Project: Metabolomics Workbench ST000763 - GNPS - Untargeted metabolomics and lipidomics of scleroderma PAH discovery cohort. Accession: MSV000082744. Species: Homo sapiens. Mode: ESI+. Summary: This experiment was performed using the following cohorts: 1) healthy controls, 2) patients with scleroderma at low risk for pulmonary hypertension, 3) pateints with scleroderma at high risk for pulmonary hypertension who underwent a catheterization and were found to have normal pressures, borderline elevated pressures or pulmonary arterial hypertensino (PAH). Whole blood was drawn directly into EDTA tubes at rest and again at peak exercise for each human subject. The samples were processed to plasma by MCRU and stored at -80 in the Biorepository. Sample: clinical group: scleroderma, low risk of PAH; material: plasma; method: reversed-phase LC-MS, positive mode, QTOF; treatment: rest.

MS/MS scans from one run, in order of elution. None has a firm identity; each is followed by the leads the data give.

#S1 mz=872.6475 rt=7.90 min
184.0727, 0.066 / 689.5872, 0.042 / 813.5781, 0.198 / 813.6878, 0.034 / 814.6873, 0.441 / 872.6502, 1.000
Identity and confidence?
Composition C50H92NNaO7P+; not identified further.

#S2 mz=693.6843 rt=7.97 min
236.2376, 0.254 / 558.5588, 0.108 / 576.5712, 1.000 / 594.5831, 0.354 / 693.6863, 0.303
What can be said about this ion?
Ranked ion formulas (unconfirmed): C44H89N2O3+, score 0.15.

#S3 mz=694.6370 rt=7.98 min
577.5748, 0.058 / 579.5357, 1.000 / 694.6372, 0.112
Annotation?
Best ion formula, uncertain: C43H84NO5+. Confidence 0.70.
Peak formulas, by exact mass: 694.6372 C43H84NO5+ (precursor); 579.5357 C37H71O4+

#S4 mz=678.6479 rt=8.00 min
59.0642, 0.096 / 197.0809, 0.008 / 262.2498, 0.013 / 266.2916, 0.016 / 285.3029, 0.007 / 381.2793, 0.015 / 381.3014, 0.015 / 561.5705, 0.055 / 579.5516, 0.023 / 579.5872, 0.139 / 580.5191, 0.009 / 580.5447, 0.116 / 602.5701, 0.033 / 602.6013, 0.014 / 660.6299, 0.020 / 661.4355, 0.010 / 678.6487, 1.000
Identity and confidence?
Likely inorganic or metal-containing ion. Confidence 0.80.

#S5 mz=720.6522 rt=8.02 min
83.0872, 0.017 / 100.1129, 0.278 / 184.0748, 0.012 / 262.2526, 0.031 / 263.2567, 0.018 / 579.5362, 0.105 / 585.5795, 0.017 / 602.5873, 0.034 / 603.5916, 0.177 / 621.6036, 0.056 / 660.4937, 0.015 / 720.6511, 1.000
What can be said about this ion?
Likely formula C45H85NO5 ([M+H]+, ion C45H86NO5+). Confidence 0.70.
Possible structures for C45H85NO5 [M+H]+ (probability): CCCCCCCCC=CCCCCCCCC(=O)OCC(COCCN(CC)CC)OC(=O)CCCCCCCC=CCCCCCCCC, p=0.25; none of these, p=0.75
Peak formulas, by exact mass: 720.6511 C45H86NO5+ (precursor); 602.5873 C40H76NO2+; 585.5795 C37H77O4+; 579.5362 C37H71O4+; 262.2526 C18H32N+; 184.0748 C12H10NO+; 100.1129 C6H14N+

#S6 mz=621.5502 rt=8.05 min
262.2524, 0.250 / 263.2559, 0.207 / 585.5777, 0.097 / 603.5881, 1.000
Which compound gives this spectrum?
Best ion formula, uncertain: C39H73O5+. Some main peaks are unassigned, so the spectrum may be mixed.

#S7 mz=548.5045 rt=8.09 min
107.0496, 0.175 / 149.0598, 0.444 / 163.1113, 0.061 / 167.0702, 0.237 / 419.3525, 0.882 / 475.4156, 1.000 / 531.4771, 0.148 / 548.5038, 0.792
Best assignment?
[M+NH4]+ of C35H62O3; probably Irganox 1076, CCCCCCCCCCCCCCCCCCOC(=O)CCc1cc(C(C)(C)C)c(O)c(C(C)(C)C)c1 or a near isomer. Likely class: Fatty Acyls. Confidence 0.87.
Possible structures for C35H62O3 [M+NH4]+ (probability): Irganox 1076, CCCCCCCCCCCCCCCCCCOC(=O)CCc1cc(C(C)(C)C)c(O)c(C(C)(C)C)c1, p=0.39; octadecyl 3-(2,3-ditert-butyl-4-hydroxyphenyl)propanoate, CCCCCCCCCCCCCCCCCCOC(=O)CCc1ccc(O)c(C(C)(C)C)c1C(C)(C)C, p=0.03; none of these, p=0.58
Peak formulas, by exact mass: 548.5038 C35H66NO3+ (precursor); 531.4771 C35H63O3+; 475.4156 C31H55O3+; 419.3525 C27H47O3+; 167.0702 C9H11O3+; 163.1113 C11H15O+; 149.0598 C9H9O2+; 107.0496 C7H7O+

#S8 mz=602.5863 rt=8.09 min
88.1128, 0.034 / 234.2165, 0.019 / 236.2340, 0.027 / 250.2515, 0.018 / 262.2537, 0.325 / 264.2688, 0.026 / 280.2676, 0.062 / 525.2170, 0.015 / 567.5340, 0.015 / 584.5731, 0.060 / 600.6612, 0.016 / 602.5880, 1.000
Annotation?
Tentatively the lipid Cer 40:2;O2 (C40H77NO3, [M+H-H2O]+). A better scan would help confirm this. Confidence 0.58.
Peak formulas, by exact mass: 602.5880 C40H76NO2+ (precursor); 264.2688 C18H34N+; 262.2537 C18H32N+; 88.1128 C5H14N+
